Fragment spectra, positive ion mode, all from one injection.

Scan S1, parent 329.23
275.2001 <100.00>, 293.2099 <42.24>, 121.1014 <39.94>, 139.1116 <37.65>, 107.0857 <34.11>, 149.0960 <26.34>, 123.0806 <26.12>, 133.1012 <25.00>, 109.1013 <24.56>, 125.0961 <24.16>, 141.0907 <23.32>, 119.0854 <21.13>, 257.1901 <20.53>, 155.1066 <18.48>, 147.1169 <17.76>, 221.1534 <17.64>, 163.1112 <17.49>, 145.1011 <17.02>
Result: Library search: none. No confident formula. Fragments with one fitting formula: 147.1169 C11H15+, 145.1011 C11H13+, 141.0907 C8H13O2+, 133.1012 C10H13+, 125.0961 C8H13O+, 123.0806 C8H11O+, 121.1014 C9H13+, 119.0854 C9H11+, 109.1013 C8H13+, 107.0857 C8H11+. It comes off at 3.8 min.

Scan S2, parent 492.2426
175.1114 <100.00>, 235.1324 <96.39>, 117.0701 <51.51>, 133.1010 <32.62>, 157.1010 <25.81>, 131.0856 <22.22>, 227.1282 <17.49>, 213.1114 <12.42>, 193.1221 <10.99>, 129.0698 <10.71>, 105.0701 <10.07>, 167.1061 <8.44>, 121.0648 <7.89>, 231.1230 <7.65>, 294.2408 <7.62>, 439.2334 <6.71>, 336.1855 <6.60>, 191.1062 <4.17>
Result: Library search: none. No confident formula. Fragments with one fitting formula: 157.1010 C12H13+, 133.1010 C10H13+, 131.0856 C10H11+, 129.0698 C10H9+, 121.0648 C8H9O+, 117.0701 C9H9+, 105.0701 C8H9+. It comes off at 3.9 min.

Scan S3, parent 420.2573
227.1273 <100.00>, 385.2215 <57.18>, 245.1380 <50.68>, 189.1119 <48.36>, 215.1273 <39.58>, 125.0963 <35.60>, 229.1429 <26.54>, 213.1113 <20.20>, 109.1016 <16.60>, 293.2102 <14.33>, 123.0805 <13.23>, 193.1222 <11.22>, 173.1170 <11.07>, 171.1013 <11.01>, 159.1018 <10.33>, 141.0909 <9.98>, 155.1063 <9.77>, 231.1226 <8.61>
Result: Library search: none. No confident formula. Fragments with one fitting formula: 173.1170 C9H17O3+, 171.1013 C9H15O3+, 159.1018 C8H15O3+, 155.1063 C9H15O2+, 141.0909 C8H13O2+, 125.0963 C8H13O+, 123.0805 C8H11O+, 109.1016 C8H13+. It comes off at 3.9 min.

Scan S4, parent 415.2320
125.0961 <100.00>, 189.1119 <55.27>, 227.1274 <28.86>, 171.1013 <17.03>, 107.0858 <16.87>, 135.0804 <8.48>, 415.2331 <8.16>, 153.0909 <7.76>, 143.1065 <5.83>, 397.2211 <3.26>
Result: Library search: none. No confident formula. Fragments with one fitting formula: 171.1013 C9H15O3+, 143.1065 C8H15O2+, 135.0804 C9H11O+, 125.0961 C8H13O+, 107.0858 C8H11+. It comes off at 3.9 min.

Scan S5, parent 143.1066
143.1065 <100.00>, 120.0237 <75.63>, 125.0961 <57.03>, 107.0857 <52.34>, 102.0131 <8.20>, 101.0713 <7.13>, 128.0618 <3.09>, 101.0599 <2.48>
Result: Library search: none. No confident formula. Fragments with one fitting formula: 125.0961 C8H13O+, 101.0713 C4H9N2O+. It comes off at 3.9 min.

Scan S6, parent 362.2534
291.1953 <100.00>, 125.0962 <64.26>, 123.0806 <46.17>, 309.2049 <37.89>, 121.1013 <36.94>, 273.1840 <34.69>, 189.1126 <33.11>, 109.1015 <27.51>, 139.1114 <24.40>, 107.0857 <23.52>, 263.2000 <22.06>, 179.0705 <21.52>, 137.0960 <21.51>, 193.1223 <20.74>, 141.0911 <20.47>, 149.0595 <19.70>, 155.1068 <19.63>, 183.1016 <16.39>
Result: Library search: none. No confident formula. Fragments with one fitting formula: 155.1068 C9H15O2+, 141.0911 C8H13O2+, 139.1114 C9H15O+, 137.0960 C9H13O+, 125.0962 C8H13O+, 123.0806 C8H11O+, 121.1013 C9H13+, 109.1015 C8H13+, 107.0857 C8H11+. It comes off at 3.9 min.

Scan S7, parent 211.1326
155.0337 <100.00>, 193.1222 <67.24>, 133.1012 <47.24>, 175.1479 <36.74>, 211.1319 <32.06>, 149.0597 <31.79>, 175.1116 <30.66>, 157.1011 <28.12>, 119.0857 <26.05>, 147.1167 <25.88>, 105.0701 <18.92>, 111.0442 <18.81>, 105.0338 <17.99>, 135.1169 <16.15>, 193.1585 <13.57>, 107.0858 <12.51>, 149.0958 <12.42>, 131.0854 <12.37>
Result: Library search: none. No confident formula. Fragments with one fitting formula: 149.0958 C10H13O+, 147.1167 C11H15+, 135.1169 C10H15+, 133.1012 C10H13+, 119.0857 C9H11+, 111.0442 C6H7O2+, 107.0858 C8H11+, 105.0701 C8H9+. It comes off at 3.9 min.

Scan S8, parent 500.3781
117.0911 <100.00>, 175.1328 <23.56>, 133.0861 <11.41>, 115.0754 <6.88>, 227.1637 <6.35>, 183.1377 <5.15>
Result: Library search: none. No confident formula. Fragments with one fitting formula: 133.0861 C6H13O3+, 117.0911 C6H13O2+, 115.0754 C6H11O2+. It comes off at 3.9 min.

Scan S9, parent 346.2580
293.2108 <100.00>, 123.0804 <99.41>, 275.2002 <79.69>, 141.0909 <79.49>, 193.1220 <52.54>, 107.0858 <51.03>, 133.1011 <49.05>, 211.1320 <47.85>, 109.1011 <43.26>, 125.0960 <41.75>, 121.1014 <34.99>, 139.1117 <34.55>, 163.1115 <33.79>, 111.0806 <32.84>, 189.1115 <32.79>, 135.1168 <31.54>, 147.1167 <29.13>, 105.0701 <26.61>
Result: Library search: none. No confident formula. Fragments with one fitting formula: 147.1167 C11H15+, 141.0909 C8H13O2+, 139.1117 C9H15O+, 135.1168 C10H15+, 133.1011 C10H13+, 125.0960 C8H13O+, 123.0804 C8H11O+, 121.1014 C9H13+, 111.0806 C7H11O+, 109.1011 C8H13+, 107.0858 C8H11+, 105.0701 C8H9+. It comes off at 3.9 min.

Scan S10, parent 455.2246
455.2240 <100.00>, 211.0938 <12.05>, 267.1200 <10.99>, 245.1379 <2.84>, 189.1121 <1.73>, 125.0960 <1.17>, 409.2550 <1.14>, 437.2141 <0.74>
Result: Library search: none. No confident formula. Fragments with one fitting formula: 125.0960 C8H13O+. It comes off at 3.9 min.

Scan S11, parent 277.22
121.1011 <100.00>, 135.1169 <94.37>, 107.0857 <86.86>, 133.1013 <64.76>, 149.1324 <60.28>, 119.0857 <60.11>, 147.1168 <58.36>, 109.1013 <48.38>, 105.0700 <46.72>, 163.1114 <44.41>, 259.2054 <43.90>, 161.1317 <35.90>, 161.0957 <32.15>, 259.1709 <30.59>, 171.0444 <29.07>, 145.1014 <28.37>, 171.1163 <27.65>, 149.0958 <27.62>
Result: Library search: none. No confident formula. It comes off at 3.9 min.

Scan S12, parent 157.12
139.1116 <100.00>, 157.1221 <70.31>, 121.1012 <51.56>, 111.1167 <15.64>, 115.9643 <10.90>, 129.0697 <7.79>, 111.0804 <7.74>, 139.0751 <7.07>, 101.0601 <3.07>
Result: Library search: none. No confident formula. Fragments with one fitting formula: 111.0804 C7H11O+. It comes off at 3.9 min.

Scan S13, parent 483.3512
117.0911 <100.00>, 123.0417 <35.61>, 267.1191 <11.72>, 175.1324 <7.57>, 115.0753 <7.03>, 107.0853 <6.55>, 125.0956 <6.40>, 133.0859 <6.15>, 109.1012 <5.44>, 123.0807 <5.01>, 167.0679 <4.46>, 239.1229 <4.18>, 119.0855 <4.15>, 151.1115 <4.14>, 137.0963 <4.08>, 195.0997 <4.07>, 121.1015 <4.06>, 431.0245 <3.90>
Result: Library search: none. No confident formula. Fragments with one fitting formula: 133.0859 C6H13O3+, 123.0807 C8H11O+, 117.0911 C6H13O2+, 115.0753 C6H11O2+, 109.1012 C8H13+, 107.0853 C8H11+. It comes off at 3.9 min.

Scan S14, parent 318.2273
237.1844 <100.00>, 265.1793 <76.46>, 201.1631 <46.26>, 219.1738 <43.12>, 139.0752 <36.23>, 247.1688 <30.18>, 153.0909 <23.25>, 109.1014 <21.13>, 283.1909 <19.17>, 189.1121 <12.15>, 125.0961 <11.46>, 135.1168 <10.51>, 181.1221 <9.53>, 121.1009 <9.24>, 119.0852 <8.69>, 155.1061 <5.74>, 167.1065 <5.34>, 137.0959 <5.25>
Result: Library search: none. No confident formula. Fragments with one fitting formula: 125.0961 C8H13O+, 109.1014 C8H13+. It comes off at 3.9 min.

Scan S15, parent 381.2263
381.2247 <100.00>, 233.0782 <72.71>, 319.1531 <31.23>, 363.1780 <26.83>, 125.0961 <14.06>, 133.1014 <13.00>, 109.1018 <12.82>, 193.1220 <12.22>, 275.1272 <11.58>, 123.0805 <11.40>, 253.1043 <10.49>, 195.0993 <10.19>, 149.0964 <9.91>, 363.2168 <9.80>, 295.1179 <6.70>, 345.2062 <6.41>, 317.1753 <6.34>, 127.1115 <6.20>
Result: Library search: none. No confident formula. Fragments with one fitting formula: 149.0964 C10H13O+, 133.1014 C10H13+, 127.1115 C8H15O+, 125.0961 C8H13O+, 123.0805 C8H11O+. It comes off at 3.9 min.

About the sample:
Listed for the study as a whole: Homo sapiens, Felis catus
Instrument: qExactive
Preparation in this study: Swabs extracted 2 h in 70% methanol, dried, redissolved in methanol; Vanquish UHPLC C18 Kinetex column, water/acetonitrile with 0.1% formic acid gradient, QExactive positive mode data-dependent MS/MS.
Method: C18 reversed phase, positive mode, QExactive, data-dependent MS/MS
Extract: 70% methanol swab extract
Dataset: Fermentation Festival Samples GNPS
Repository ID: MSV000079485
